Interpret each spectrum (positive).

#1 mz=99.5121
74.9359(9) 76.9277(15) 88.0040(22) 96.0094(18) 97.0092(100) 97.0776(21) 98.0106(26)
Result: No confident match or formula. Observed at 12.1 min.

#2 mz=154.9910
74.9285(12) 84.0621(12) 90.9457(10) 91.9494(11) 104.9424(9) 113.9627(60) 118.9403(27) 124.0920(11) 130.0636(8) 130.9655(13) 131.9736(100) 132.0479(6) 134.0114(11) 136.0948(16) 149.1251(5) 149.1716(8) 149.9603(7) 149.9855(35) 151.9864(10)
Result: Likely inorganic or metal-containing ion. A better scan would help confirm this. Observed at 12.8 min.

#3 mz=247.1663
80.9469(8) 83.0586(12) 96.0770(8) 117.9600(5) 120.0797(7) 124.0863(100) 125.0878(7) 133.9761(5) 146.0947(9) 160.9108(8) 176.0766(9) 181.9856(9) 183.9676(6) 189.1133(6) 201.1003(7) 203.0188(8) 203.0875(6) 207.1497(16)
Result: Best ion formula, uncertain: C11H23N2O4+. Much of the strong signal is not assigned to this ion. Observed at 11.9 min.

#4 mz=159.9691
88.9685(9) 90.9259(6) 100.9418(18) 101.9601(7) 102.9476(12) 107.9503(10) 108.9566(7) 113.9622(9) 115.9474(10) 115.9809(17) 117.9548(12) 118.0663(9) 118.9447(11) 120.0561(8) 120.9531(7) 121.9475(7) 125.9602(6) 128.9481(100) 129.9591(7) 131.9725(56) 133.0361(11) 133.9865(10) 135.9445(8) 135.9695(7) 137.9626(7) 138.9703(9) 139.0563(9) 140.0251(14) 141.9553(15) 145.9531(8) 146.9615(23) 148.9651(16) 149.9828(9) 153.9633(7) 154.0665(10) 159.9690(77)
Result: Likely inorganic or metal-containing ion. A better scan would help confirm this. Observed at 12.6 min.

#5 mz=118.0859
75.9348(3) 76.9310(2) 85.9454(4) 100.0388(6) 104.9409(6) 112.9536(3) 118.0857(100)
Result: Best ion formula, uncertain: C5H12NO2+. Observed at 12.3 min.

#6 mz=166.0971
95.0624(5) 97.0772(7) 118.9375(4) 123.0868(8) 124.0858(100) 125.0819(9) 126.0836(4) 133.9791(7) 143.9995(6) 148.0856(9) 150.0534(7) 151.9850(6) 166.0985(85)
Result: Likely formula C8H11N3O ([M+H]+, ion C8H12N3O+). A better scan would help confirm this. Observed at 12.0 min.
Fragment ions: 97.0772 = C5H9N2+ loss of C3H3NO; 124.0858 = C6H10N3+ loss of C2H2O; 148.0856 = C8H10N3+ loss of H2O; 166.0985 = C8H12N3O+ precursor
Possible structures for C8H11N3O [M+H]+ (probability): N-(2,5-dimethylpyrimidin-4-yl)acetamide, CC(=O)Nc1nc(C)ncc1C (in silico) 8%; CC(=O)Nc1cnc(C)nc1C (in silico) 4%; CC(=O)Nc1nc(C)cnc1C (in silico) 3%; other 85%

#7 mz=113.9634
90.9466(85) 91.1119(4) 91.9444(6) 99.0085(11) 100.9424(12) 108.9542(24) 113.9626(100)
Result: Likely inorganic or metal-containing ion. Observed at 12.5 min.

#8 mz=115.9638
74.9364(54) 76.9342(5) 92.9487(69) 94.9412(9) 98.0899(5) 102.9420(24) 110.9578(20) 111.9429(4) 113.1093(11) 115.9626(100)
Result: Likely inorganic or metal-containing ion. Observed at 12.1 min.

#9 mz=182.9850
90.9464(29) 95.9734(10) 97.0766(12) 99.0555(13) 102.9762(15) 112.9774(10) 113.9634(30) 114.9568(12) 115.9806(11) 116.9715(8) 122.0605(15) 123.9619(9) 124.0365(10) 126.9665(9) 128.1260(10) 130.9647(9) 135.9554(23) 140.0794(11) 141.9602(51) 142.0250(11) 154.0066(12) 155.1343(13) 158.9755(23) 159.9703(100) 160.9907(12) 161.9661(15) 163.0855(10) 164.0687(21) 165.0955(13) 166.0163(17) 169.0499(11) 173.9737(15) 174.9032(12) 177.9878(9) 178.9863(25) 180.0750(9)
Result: Likely inorganic or metal-containing ion. A better scan would help confirm this. Observed at 12.5 min.

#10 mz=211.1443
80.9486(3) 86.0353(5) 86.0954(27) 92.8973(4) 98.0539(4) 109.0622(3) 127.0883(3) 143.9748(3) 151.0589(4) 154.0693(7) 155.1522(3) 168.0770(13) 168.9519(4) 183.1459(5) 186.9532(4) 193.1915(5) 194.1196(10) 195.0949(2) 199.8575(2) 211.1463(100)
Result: Likely formula C11H18N2O2 ([M+H]+, ion C11H19N2O2+). Observed at 11.9 min.

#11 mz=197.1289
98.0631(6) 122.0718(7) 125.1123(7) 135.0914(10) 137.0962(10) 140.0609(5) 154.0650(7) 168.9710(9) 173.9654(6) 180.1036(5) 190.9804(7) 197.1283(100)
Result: Best ion formula, uncertain: C10H17N2O2+. A better scan would help confirm this. Observed at 12.0 min.

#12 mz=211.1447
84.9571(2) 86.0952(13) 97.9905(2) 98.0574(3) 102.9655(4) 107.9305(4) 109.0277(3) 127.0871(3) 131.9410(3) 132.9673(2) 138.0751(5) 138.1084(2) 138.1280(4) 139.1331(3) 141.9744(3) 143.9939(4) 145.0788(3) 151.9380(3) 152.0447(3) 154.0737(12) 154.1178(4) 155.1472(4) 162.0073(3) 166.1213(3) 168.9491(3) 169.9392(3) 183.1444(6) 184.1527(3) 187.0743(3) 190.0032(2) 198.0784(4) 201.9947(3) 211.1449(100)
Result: Best ion formula, uncertain: C11H19N2O2+. Observed at 12.5 min.

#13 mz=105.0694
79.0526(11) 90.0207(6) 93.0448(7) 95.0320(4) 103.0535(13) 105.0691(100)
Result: Best ion formula, uncertain: C8H9+. Observed at 12.6 min.

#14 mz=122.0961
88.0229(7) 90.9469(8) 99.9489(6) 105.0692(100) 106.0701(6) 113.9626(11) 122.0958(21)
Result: Ion formula C8H12N+; adduct and structure open. Class: Benzene and substituted derivatives. A better scan would help confirm this. Observed at 12.7 min.
Fragment ions: 105.0692 = C8H9+ loss of NH3; 122.0958 = C8H12N+ precursor

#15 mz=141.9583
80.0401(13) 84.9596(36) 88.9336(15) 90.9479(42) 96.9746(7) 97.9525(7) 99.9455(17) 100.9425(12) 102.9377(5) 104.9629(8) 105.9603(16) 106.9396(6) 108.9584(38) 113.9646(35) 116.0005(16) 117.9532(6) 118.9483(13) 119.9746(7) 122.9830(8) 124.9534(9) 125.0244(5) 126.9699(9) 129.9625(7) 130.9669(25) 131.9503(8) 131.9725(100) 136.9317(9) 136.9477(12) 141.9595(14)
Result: Likely inorganic or metal-containing ion. A better scan would help confirm this. Observed at 12.6 min.

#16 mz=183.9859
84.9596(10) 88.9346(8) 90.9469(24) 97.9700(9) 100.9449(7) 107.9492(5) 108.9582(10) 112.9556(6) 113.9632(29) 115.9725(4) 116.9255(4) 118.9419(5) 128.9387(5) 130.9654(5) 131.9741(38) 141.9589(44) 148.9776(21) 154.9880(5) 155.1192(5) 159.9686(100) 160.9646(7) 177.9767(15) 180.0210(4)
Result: Likely inorganic or metal-containing ion. Observed at 12.8 min.

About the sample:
Organism or sample type: Escherichia coli
Mass spectrometer: maXis 4G
Run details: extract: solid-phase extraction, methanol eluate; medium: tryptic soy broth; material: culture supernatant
Project: AMG Bloom Attack
Accession: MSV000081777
